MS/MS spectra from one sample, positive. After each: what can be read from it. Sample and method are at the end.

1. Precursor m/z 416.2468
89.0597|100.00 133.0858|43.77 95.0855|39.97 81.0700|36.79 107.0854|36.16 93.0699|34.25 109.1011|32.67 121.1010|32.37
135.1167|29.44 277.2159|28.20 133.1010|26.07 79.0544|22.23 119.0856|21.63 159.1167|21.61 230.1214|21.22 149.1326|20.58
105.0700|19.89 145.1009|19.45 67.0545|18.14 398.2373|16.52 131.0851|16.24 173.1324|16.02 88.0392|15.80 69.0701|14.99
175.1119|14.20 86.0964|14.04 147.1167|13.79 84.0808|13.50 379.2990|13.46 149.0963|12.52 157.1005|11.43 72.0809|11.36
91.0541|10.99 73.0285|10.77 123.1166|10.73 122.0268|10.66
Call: Likely formula C21H37NO5S ([M+H]+, ion C21H38NO5S+). Retention time: 4.6 min.
Assigned peaks: m/z 67.0545 C5H7+ | m/z 69.0701 C5H9+ | m/z 72.0809 C4H10N+ | m/z 73.0285 C3H5O2+ | m/z 79.0544 C6H7+ | m/z 81.0700 C6H9+ | m/z 84.0808 C5H10N+ | m/z 86.0964 C5H12N+ | m/z 88.0392 C3H6NO2+ | m/z 91.0541 C7H7+ | m/z 93.0699 C7H9+ | m/z 95.0855 C7H11+ | m/z 105.0700 C8H9+ | m/z 107.0854 C8H11+ | m/z 109.1011 C8H13+ | m/z 119.0856 C9H11+ | m/z 121.1010 C9H13+ | m/z 122.0268 C3H8NO2S+ | m/z 123.1166 C9H15+ | m/z 131.0851 C10H11+ | m/z 135.1167 C10H15+ | m/z 145.1009 C11H13+ | m/z 147.1167 C11H15+ | m/z 149.0963 C10H13O+ | m/z 149.1326 C11H17+ | m/z 157.1005 C12H13+ | m/z 159.1167 C12H15+ | m/z 173.1324 C13H17+ | m/z 175.1119 C12H15O+ | m/z 230.1214 C11H20NO2S+ | m/z 277.2159 C18H29O2+ | m/z 398.2373 C21H36NO4S+

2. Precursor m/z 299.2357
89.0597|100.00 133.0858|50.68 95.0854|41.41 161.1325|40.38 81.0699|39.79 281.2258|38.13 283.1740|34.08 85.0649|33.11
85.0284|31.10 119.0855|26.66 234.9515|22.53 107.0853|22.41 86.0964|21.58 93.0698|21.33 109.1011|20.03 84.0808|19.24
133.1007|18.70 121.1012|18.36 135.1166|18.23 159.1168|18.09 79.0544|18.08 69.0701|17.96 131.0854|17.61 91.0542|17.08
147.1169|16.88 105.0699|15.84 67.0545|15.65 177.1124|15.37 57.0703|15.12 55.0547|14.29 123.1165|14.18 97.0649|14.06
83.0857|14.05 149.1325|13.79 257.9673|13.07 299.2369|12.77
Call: Precursor loses H2O to 281.2258. Fragments with one fitting formula: 161.1325 C12H17+, 159.1168 C12H15+, 149.1325 C11H17+, 147.1169 C11H15+, 135.1166 C10H15+, 131.0854 C10H11+, 123.1165 C9H15+, 121.1012 C9H13+, 119.0855 C9H11+, 109.1011 C8H13+, 107.0853 C8H11+, 105.0699 C8H9+, 97.0649 C6H9O+, 95.0854 C7H11+, 93.0698 C7H9+, 91.0542 C7H7+, 89.0597 C4H9O2+, 86.0964 C5H12N+, 85.0649 C5H9O+, 85.0284 C4H5O2+, 84.0808 C5H10N+, 83.0857 C6H11+, 81.0699 C6H9+, 79.0544 C6H7+, 69.0701 C5H9+, 67.0545 C5H7+, 57.0703 C4H9+, 55.0547 C4H7+. No confident formula. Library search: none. Retention time: 4.6 min.

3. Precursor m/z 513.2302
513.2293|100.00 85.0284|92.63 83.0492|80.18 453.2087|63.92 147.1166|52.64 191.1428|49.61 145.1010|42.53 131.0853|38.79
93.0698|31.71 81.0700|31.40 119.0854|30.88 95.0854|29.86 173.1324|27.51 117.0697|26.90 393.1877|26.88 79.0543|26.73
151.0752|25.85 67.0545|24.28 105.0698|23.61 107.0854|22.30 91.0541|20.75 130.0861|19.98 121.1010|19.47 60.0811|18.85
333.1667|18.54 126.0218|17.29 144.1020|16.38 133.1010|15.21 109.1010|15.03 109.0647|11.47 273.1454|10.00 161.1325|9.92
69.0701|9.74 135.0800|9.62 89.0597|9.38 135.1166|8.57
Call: Likely formula C23H38O11 ([M+Na]+, ion C23H38NaO11+). Another ion of the same compound would help confirm this. Retention time: 4.6 min.
Assigned peaks: m/z 67.0545 C5H7+ | m/z 69.0701 C5H9+ | m/z 79.0543 C6H7+ | m/z 81.0700 C6H9+ | m/z 83.0492 C5H7O+ | m/z 85.0284 C4H5O2+ | m/z 89.0597 C4H9O2+ | m/z 91.0541 C7H7+ | m/z 93.0698 C7H9+ | m/z 95.0854 C7H11+ | m/z 105.0698 C8H9+ | m/z 107.0854 C8H11+ | m/z 109.0647 C7H9O+ | m/z 109.1010 C8H13+ | m/z 117.0697 C9H9+ | m/z 119.0854 C9H11+ | m/z 121.1010 C9H13+ | m/z 131.0853 C10H11+ | m/z 135.0800 C9H11O+ | m/z 135.1166 C10H15+ | m/z 145.1010 C11H13+ | m/z 147.1166 C11H15+ | m/z 151.0752 C9H11O2+ | m/z 161.1325 C12H17+ | m/z 173.1324 C13H17+ | m/z 191.1428 C13H19O+ | m/z 273.1454 C15H22NaO3+ | m/z 333.1667 C17H26NaO5+ | m/z 393.1877 C19H30NaO7+ | m/z 453.2087 C21H34NaO9+ | m/z 513.2293 precursor

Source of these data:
Species: Homo sapiens
Mass spectrometer: Q Exactive
Study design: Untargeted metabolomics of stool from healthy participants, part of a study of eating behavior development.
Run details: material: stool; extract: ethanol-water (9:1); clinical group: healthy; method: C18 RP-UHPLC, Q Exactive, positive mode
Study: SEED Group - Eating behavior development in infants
